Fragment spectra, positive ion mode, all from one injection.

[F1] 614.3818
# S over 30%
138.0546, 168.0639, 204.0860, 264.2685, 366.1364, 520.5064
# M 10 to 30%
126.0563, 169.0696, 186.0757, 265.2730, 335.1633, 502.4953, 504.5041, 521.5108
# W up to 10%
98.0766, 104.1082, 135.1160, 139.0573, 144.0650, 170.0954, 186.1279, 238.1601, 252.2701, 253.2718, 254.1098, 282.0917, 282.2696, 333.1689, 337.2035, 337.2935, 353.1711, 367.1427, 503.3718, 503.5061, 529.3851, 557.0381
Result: Fragments with one fitting formula: 144.0650 C6H10NO3+, 138.0546 C7H8NO2+, 135.1160 C10H15+. RT = 513 s

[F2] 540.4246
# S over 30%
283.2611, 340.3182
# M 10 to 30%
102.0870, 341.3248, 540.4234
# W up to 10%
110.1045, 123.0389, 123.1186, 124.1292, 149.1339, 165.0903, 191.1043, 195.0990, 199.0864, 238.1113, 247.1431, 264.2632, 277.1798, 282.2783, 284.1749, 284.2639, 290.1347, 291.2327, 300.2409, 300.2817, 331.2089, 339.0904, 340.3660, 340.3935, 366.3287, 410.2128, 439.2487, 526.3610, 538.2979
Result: Ion formula probably C31H58NO6+. A better scan would help confirm this. RT = 491 s

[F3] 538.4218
# S over 30%
104.1067 [C5H14NO+], 124.9997 [C2H6O4P+], 184.0732 [C5H15NO4P+], 538.4209 [precursor]
# M 10 to 30%
185.0771
# W up to 10%
86.0952 [C5H12N+], 98.9829, 105.1096, 181.0260 [C5H10O5P+], 280.1273, 520.4159, 536.4075
Result: A weak lead: LPC O-20:0, C28H60NO6P, [M+H]+. RT = 507 s

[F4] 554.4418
# S over 30%
283.2593, 340.3191 [C21H42NO2+]
# M 10 to 30%
102.0913 [C5H12NO+], 123.1155 [C9H15+], 284.2702, 341.3189, 554.4347 [precursor]
# W up to 10%
95.0842, 128.1074 [C7H14NO+], 153.1244, 193.1202, 211.0885, 227.1085, 249.1115, 295.1859, 300.2773, 324.1430, 339.3173, 342.3151, 350.1392, 368.3486, 369.3450, 393.3675, 473.3645
Result: Ion formula C32H60NO6+; adduct and structure open. Class: Fatty Acyls. A better scan would help confirm this. RT = 523 s

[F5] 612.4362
# S over 30%
138.0556, 264.2688 [C18H34N+], 553.3649
# M 10 to 30%
104.1065 [C5H14NO+], 144.0656 [C6H10NO3+], 168.0636 [C6H11NNaO3+], 204.0869, 252.2694, 265.2721, 282.2792 [C18H36NO+], 520.5072
# W up to 10%
96.0419, 98.0595 [C5H8NO+], 126.0552 [C6H8NO2+], 127.0651, 139.0601, 179.1071, 184.0749, 197.1535, 221.1498, 242.0716, 247.2444, 258.0681, 307.1284, 367.1438, 369.1810, 412.2020, 425.2385, 490.5008, 502.5062, 503.4894, 504.5195, 551.3477, 554.3574 [C28H54NNaO6P+ loss of C4H10], 555.3632, 612.4330 [precursor]
Result: A weak lead: LPC O-24:2, C32H64NO6P, [M+Na]+. Another ion of the same compound would help confirm this. RT = 528 s

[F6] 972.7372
# S over 30%
264.2683 [C18H34N+], 630.6161 [C42H80NO2+], 631.6125
# M 10 to 30%
282.2771 [C18H36NO+], 612.6192 [C43H80O+•], 613.6115 [C39H81O4+], 628.5982, 632.6285, 954.7192 [C54H100NO12+ loss of H2O], 955.7291 [C54H101NO12+•]
# W up to 10%
113.0588 [C6H9O2+], 184.0742, 244.0908, 319.1315 [C21H19O3+], 353.1876 [C26H25O+], 494.3443, 520.3824, 539.4441, 546.1873, 600.6014, 614.6315, 647.2297, 648.6280 [C42H82NO3+], 700.3095, 700.5131, 728.2941, 742.5643 [C38H80NO12+], 767.5778, 768.5812 [C40H82NO12+], 770.6304, 792.6605, 818.0422, 852.6808, 869.1724, 952.6971, 962.5911
Result: Ion C54H102NO13+, likely [M+H]+ of C54H101NO13; structure open. Class: Sphingolipids. A better scan would help confirm this. RT = 512 s

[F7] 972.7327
# S over 30%
264.2676 [C18H34N+], 630.6145 [C42H80NO2+], 631.6198
# M 10 to 30%
612.6020, 629.6040 [C39H81O5+], 650.6346 [C46H82O+•], 954.7230 [C54H100NO12+ loss of H2O], 955.7284 [C54H101NO12+•]
# W up to 10%
109.1012 [C8H13+], 184.0742, 201.1155, 235.0874, 253.2667, 265.2808, 282.2849, 315.2094 [C24H27+], 339.2961, 460.2720 [C19H42NO11+], 520.3691, 565.4428 [C34H61O6+], 605.5452, 611.5876, 612.9156, 613.6048, 614.6409, 628.5928, 632.6135, 742.5679 [C38H80NO12+], 742.8400, 743.5652 [C42H79O10+], 767.5673 [C44H79O10+], 864.8173, 876.2712, 952.7067, 956.7216, 957.7094
Result: Probably Hex2Cer 42:2;O2, C54H101NO13, as [M+H]+. RT = 514 s

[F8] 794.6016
# S over 30%
184.0729 [C5H15NO4P+]
# M 10 to 30%
733.5137, 735.5270 [C43H76O7P+ loss of C3H9N], 792.5862, 794.6031 [precursor]
# W up to 10%
146.9814, 185.0758, 186.0762, 587.5386 [C39H71O3+], 589.5529, 605.5499 [C39H73O4+ loss of C7H12NO3P], 606.5529, 607.5576, 609.5164, 611.5358, 734.5173, 736.5322
Result: Ion formula probably C46H85NO7P+. RT = 509 s

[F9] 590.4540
# S over 30%
104.1071 [C5H14NO+], 184.0733 [C5H15NO4P+], 590.4513 [precursor]
# M 10 to 30%
124.9996 [C2H6O4P+]
# W up to 10%
86.0968 [C5H12N+], 98.9817, 105.1089, 185.0778, 588.4373
Result: A weak lead: LPC O-24:2, C32H64NO6P, [M+H]+. RT = 527 s

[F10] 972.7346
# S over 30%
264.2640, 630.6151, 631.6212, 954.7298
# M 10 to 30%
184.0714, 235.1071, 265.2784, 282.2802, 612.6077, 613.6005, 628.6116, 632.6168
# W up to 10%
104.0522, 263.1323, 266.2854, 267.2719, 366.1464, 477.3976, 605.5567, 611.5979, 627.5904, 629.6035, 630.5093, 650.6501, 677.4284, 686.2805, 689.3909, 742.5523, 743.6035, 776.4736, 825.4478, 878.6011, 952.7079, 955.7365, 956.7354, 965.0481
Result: Probably Hex2Cer 42:2;O2, C54H101NO13, as [M+H]+. RT = 496 s

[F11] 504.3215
# S over 30%
319.1092 [C17H20O4P+ loss of C12H27N], 375.1714 [C21H28O4P+ loss of C8H19N]
# M 10 to 30%
263.0456 [C13H12O4P+], 376.1750, 431.2339 [C25H36O4P+ loss of C4H11N]
# W up to 10%
93.0695 [C7H9+], 97.0651, 117.0674, 123.1170 [C9H15+], 131.0809, 137.1301, 139.1077, 143.0802, 147.0841, 151.0794, 161.1003, 165.0868, 190.1627, 219.0590, 222.1134, 262.2447, 289.1149, 294.3107, 305.2521, 320.1129, 334.3498, 335.3477, 377.1700, 393.1844, 432.2497, 445.2567, 487.2978 [C29H44O4P+ loss of NH3]
Result: Ion formula probably C29H47NO4P+. RT = 489 s.
Possible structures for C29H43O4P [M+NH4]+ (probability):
  CC(C)(C)c1cc2c(c(C(C)(C)C)c1)OP(=O)(O)Oc1c(cc(C(C)(C)C)cc1C(C)(C)C)C2 48%
  not listed 52%

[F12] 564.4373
# S over 30%
104.1064 [C5H14NO+], 184.0731 [C5H15NO4P+], 564.4354 [precursor]
# M 10 to 30%
125.0005 [C2H6O4P+], 562.4224
# W up to 10%
86.0953 [C5H12N+], 97.1006, 105.1105, 181.0268, 185.0758, 186.0768, 240.0977 [C8H19NO5P+], 546.4282
Result: A weak lead: LPC O-22:1, C30H62NO6P, [M+H]+. RT = 513 s

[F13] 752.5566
# S over 30%
184.0726, 361.2728 [C23H37O3+], 363.2878
# M 10 to 30%
185.0746, 186.0770, 203.1809, 337.2716, 362.2757, 389.3027, 392.2894, 611.5369 [C39H72NaO3+ loss of C2H8NO4P], 613.5549
# W up to 10%
109.1005 [C8H13+], 119.0845 [C9H11+], 121.1004 [C9H13+], 146.9829, 164.0092, 201.1618, 269.2260, 294.3174, 305.2823, 307.2961 [C19H40NaO+], 330.2762, 338.2729, 339.2857 [C19H40NaO3+], 364.2604, 387.2822, 390.2748, 390.3017, 607.5535, 609.5271, 612.5402, 614.5486, 748.6230, 749.6141, 752.5516 [precursor]
Result: Ion formula probably C41H80NNaO7P+. Class: Glycerophospholipids. Another ion of the same compound would help confirm this. RT = 532 s

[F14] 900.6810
# S over 30%
184.0745 [C12H10NO+]
# M 10 to 30%
627.5472, 900.6866 [precursor]
# W up to 10%
121.0637 [C8H9O+], 130.0829, 154.1191, 203.1733, 263.0532, 281.2041, 337.2697, 341.2990, 354.2086, 405.3367 [C26H45O3+], 459.2375, 495.2531, 496.3163 [C27H47NO5P+], 498.2281, 538.2432, 547.3998, 585.5203 [C39H69O3+], 590.4360, 595.1775, 598.4062, 621.2842, 628.5456 [C44H70NO+], 699.7643, 742.6122 [C43H85NO6P+ loss of C11H10O], 768.5838, 841.6249, 842.5773, 843.5853, 843.6288, 844.6170 [C50H87NO7P+ loss of C4H8], 896.6970, 897.7148, 898.6492
Result: Probably PC O-46:8, C54H94NO7P, as [M+H]+. RT = 529 s

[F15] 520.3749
# S over 30%
348.3625 [C24H46N+ loss of C3H9O6P], 366.3717 [C24H48NO+ loss of C3H7O5P]
# M 10 to 30%
349.3659
# W up to 10%
95.0817, 97.1032, 98.9847, 135.1190, 155.0090 [C3H8O5P+], 184.0731 [C5H15NO4P+], 198.0522, 350.3672, 367.3716, 446.3368 [C24H49NO4P+ loss of C3H6O2], 502.3695, 520.3762 [precursor]
Result: Probably LPE O-22:2, C27H54NO6P, as [M+H]+. RT = 511 s

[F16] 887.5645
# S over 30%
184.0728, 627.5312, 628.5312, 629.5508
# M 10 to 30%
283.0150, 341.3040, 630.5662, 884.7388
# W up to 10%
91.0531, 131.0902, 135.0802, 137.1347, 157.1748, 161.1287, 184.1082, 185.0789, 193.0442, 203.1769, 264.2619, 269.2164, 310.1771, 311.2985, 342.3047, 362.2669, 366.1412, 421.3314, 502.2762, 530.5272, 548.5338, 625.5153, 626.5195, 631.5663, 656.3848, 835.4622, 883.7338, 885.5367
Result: Fragments with one fitting formula: 135.0802 C9H11O+. RT = 529 s

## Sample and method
Organism: Homo sapiens
MS platform: maXis
Sample: method: Bruker maXis Impact II, C18 reversed-phase LC-MS/MS; clinical group: cystic fibrosis; extract: ethyl acetate and methanol; material: sputum
Dataset: Longitudinal CF Sputum Samples
Tags: Cystic Fibrosis
Repository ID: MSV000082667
